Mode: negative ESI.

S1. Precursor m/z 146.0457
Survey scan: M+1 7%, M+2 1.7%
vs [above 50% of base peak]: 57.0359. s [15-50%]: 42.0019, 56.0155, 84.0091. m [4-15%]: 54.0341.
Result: Ion formula C5H8NO4-; adduct and structure open. A better scan would help confirm this. Eluted at 269 s. Collision energy 30.

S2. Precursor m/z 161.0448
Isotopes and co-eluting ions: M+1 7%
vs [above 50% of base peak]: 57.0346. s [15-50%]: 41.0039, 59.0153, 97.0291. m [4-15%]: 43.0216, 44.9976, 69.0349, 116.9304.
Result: Likely formula C6H10O5 ([M-H]-, ion C6H9O5-). Eluted at 269 s. Collision energy 30.
Fragment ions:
  m/z 97.0291 C5H5O2-
  m/z 69.0349 C4H5O-
  m/z 57.0346 C3H5O-
  m/z 44.9976 CHO2-
  m/z 41.0039 C2HO-
Possible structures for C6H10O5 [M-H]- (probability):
  5,6-dihydroxy-2-oxohexanoic acid, O=C(O)C(=O)CCC(O)CO (0.07)
  1,6-anhydro-b-glucose, OC1C2COC(O2)C(O)C1O (0.04)
  3-hydroxy-5-(hydroxymethyl)oxolane-3-carboxylic acid, O=C(O)C1(O)COC(CO)C1 (0.03)
  not listed (0.86)

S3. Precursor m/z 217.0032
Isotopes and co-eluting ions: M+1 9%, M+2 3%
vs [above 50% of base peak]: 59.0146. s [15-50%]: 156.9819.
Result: Ranked ion formulas (unconfirmed): C4H11O6P2- (93% of fragment height); C5H5N4O4S- (93% of fragment height). Top candidate: [M-H]- of C4H12O6P2. Assuming C4H11O6P2-: main product ions: 156.9819 C2H7O4P2-, 59.0146 C2H3O2-. Precursor loses C2H4O2 to 156.9819. Eluted at 269 s. Collision energy 30.

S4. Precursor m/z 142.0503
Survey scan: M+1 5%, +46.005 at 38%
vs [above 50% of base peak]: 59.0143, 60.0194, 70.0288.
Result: Likely formula C6H9NO3 ([M-H]-, ion C6H8NO3-). Eluted at 269 s. Collision energy 30.
Fragment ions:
  m/z 70.0288 C3H4NO-
  m/z 59.0143 C2H3O2-

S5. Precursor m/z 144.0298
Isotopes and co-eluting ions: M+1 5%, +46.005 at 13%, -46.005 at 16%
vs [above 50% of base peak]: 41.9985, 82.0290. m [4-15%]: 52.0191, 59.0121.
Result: Tentative composition C5H6NO4-. Eluted at 270 s. Collision energy 30.
Fragment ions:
  m/z 82.0290 C4H4NO-
  m/z 52.0191 C3H2N-
  m/z 41.9985 CNO-

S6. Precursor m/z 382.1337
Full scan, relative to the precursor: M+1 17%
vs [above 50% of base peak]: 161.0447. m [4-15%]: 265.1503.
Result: Tentative composition C14H24NO11-. Eluted at 270 s. Collision energy 30.
Fragment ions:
  m/z 161.0447 C6H9O5-
Possible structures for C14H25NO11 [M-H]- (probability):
  Glycan Lacto-N-biose, CC(=O)NC1C(O)OC(CO)C(O)C1OC1OC(CO)C(O)C(O)C1O (0.13)
  Gal.beta.1-4GlcNAc, CC(=O)NC1C(O)OC(CO)C(OC2OC(CO)C(O)C(O)C2O)C1O (0.04)
  not listed (0.83)

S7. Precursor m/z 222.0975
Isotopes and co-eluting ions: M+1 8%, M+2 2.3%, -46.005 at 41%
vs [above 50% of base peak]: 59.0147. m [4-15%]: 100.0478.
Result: Ion formula C8H16NO6-; adduct and structure open. A better scan would help confirm this. Eluted at 270 s. Collision energy 30.
Fragment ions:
  m/z 59.0147 C2H3O2-

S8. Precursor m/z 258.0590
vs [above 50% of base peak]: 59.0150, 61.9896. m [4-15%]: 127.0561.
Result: Ion formula C8H11F3NO5-; adduct and structure open. This ion alone may not settle the call. Eluted at 270 s. Collision energy 30.
Fragment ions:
  m/z 127.0561 C7H8FO-
  m/z 59.0150 C2H3O2-

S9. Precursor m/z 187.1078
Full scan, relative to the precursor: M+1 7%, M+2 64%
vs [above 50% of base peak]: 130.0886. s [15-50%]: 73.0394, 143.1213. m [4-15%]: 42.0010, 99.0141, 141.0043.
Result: Ion formula C8H15N2O3-; adduct and structure open. A better scan would help confirm this. Eluted at 273 s. Collision energy 30.

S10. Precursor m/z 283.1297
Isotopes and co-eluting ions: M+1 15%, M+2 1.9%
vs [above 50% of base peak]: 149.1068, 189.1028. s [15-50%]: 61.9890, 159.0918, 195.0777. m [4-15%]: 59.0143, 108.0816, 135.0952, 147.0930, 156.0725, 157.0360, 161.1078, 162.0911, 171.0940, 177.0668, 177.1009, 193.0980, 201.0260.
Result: Ranked ion formulas (unconfirmed): C13H19N2O5- (78% of fragment height). Assuming C13H19N2O5-: peaks explained: 195.0777 C9H11N2O3-, 193.0980 C10H13N2O2-, 189.1028 C11H13N2O-, 177.0668 C9H9N2O2-, 161.1078 C10H13N2-, 159.0918 C10H11N2-, 147.0930 C9H11N2-, 108.0816 C7H10N-, 59.0143 C2H3O2-. Eluted at 273 s. Collision energy 30.

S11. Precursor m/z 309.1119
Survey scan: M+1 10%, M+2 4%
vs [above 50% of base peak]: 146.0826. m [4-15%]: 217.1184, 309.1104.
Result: Likely formula C11H22N2O6S ([M-H]-, ion C11H21N2O6S-). Likely class: Carboxylic acids and derivatives. A better scan would help confirm this. Eluted at 273 s. Collision energy 30.
Fragment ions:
  m/z 309.1104 C11H21N2O6S- precursor
  m/z 217.1184 C9H17N2O4-
  m/z 146.0826 C6H12NO3-
Possible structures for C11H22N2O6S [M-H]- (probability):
  CC(C)(CO)C(O)C(=O)NCCC(=O)NCCS(=O)O (in silico) (0.20)
  not listed (0.80)

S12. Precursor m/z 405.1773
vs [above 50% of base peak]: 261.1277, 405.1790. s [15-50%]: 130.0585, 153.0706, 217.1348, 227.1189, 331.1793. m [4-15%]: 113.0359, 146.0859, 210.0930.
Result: Likely formula C19H26N4O6 ([M-H]-, ion C19H25N4O6-). Eluted at 273 s. Collision energy 30.
Fragment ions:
  m/z 405.1790 C19H25N4O6- precursor
  m/z 261.1277 C17H15N3-•
  m/z 227.1189 C14H15N2O-
  m/z 217.1348 C13H17N2O-
  m/z 210.0930 C14H12NO-
  m/z 153.0706 C12H9-
  m/z 146.0859 C9H10N2-•
  m/z 113.0359 C4H5N2O2-
Possible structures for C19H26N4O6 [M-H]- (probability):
  NC(CO)C(=O)NCC(=O)N1CCCC1C(=O)NC(Cc1ccccc1)C(=O)O (in silico) (0.16)
  not listed (0.84)

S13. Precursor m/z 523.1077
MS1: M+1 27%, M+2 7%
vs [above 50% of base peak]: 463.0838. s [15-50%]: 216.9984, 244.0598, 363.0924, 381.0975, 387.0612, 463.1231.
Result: Tentative composition C23H23O14-. Eluted at 273 s. Collision energy 30.

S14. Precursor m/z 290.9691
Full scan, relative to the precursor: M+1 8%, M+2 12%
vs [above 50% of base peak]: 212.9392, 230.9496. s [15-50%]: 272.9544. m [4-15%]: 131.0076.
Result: Reads as inorganic or metal-containing ion. A better scan would help confirm this. Eluted at 273 s. Collision energy 30.

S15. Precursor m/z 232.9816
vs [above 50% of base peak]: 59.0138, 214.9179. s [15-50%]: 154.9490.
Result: Reads as inorganic or metal-containing ion. A better scan would help confirm this. The spectrum may be mixed. Eluted at 274 s. Collision energy 30.

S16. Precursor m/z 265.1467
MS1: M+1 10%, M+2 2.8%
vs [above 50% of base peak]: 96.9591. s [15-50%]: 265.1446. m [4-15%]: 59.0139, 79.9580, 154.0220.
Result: [M-H]- of C12H26O4S; probably Dodecyl sulfate, CCCCCCCCCCCCOS(=O)(=O)O or a near isomer. Likely class: Organic sulfuric acids and derivatives. Eluted at 277 s. Collision energy 30.
Fragment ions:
  m/z 96.9591 HO4S-
  m/z 59.0139 C2H3O2-
Possible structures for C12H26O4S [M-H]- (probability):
  Dodecyl sulfate, CCCCCCCCCCCCOS(=O)(=O)O (0.47)
  not listed (0.53)

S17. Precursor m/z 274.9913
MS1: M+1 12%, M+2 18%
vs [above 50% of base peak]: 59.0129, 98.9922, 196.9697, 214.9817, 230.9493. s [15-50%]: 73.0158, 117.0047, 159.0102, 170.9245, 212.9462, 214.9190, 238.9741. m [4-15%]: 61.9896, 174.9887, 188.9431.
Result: Reads as inorganic or metal-containing ion. A better scan would help confirm this. Eluted at 278 s. Collision energy 30.

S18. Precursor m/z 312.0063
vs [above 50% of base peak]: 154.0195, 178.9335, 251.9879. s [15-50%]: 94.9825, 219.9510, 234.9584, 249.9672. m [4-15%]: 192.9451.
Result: Reads as inorganic or metal-containing ion. A better scan would help confirm this. Eluted at 282 s. Collision energy 30.

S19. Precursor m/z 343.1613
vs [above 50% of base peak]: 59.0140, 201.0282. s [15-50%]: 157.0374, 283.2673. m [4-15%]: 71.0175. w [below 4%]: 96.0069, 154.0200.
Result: [M-H]- of C14H24N4O6; probably Rhodotorulic acid, CC(=O)N(O)CCCC1N=C(O)C(CCCN(O)C(C)=O)N=C1O or a near isomer. The spectrum may be mixed. Eluted at 282 s. Collision energy 30.
Fragment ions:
  m/z 201.0282 C7H7NO6-•
  m/z 157.0374 C4H5N4O3-
  m/z 59.0140 C2H3O2-
Possible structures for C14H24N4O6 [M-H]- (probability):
  Rhodotorulic acid, CC(=O)N(O)CCCC1N=C(O)C(CCCN(O)C(C)=O)N=C1O (0.21)
  not listed (0.79)

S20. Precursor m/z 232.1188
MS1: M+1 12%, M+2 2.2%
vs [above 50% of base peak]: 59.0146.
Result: Likely formula C10H19NO5 ([M-H]-, ion C10H18NO5-). A better scan would help confirm this. Eluted at 282 s. Collision energy 30.
Fragment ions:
  m/z 59.0146 C2H3O2-

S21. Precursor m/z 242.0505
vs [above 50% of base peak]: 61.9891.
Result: Ion formula C6H12NO9-; adduct and structure open. A better scan would help confirm this. Eluted at 282 s. Collision energy 30.

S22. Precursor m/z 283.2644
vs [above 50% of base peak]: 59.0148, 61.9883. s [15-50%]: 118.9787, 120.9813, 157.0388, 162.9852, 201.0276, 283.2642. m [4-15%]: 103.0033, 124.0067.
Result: Tentative composition C18H35O2-. Some main peaks are unassigned, so the spectrum may be mixed. The spectrum may be mixed. Eluted at 282 s. Collision energy 30.

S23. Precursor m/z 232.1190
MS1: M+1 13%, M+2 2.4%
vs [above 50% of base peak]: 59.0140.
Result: Likely formula C10H19NO5 ([M-H]-, ion C10H18NO5-). Eluted at 283 s. Collision energy 30.
Fragment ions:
  m/z 59.0140 C2H3O2-

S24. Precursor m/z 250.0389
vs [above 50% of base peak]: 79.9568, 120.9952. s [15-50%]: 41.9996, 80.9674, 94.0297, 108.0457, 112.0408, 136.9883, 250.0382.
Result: Tentative composition C8H12NO6S-. The spectrum may be mixed. Eluted at 283 s. Collision energy 30.
Fragment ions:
  m/z 250.0382 C8H12NO6S- precursor
  m/z 112.0408 C5H6NO2-
  m/z 108.0457 C6H6NO-
  m/z 94.0297 C5H4NO-
  m/z 41.9996 CNO-

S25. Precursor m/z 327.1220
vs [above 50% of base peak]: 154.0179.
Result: Tentative composition C11H23N2O7S-. This ion alone may not settle the call. Eluted at 283 s. Collision energy 30.
Fragment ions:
  m/z 154.0179 C3H8NO4S-

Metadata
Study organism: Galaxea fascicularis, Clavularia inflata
Acquired on: ABI Sciex 6600 TripleTOF
Method: HILIC, negative mode
Time: 72 h
Material: whole coral holobiont
Treatment: heat stress (33 °C)
Dataset: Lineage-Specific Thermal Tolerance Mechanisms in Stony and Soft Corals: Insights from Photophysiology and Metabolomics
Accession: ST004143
